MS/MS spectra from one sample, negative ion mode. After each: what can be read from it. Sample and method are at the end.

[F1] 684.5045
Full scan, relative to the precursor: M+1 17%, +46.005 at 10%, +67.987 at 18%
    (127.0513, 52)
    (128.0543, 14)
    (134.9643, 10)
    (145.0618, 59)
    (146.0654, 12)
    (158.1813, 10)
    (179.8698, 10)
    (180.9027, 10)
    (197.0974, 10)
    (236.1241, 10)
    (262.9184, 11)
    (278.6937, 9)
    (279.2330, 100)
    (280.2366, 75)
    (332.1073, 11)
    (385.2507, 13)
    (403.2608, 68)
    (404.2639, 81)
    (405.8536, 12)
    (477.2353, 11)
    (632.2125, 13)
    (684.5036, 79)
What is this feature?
Ion formula C41H67N2O6-; adduct and structure open. Likely class: Carboxylic acids and derivatives. What was isolated is the M+1 isotope of that ion. tR 8.9 min. Collision energy 30.

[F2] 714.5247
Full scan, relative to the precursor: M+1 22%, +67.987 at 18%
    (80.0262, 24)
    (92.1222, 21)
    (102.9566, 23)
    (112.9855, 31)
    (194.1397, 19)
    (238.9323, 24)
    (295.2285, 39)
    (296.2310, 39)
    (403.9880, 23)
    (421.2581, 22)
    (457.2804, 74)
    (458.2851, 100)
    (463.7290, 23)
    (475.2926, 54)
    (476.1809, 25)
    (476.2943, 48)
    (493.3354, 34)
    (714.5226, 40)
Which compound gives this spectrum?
Tentative composition C40H73O10-. What was isolated is the M+1 isotope of that ion. tR 8.4 min. Collision energy 30.

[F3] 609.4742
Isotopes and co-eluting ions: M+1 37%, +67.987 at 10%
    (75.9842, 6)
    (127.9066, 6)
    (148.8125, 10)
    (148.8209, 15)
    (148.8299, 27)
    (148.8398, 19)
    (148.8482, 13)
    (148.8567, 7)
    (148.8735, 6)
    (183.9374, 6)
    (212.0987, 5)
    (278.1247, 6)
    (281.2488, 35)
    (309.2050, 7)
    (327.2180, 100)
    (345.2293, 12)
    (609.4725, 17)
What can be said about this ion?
Tentative composition C36H65O7-. tR 8.6 min. Collision energy 30.
Fragment ions: 609.4725 = precursor | 345.2293 = C18H33O6- | 327.2180 = C18H31O5- | 281.2488 = C18H33O2-

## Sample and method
Organism or sample type: Helicoverpa armigera
MS platform: Thermo Fusion Tribrid Orbitrap
Sample metadata: material: whole larvae; method: negative mode; time: mid response (12-24 h); treatment: artificial diet (control); medium: artificial diet; sample source: Mid
Project: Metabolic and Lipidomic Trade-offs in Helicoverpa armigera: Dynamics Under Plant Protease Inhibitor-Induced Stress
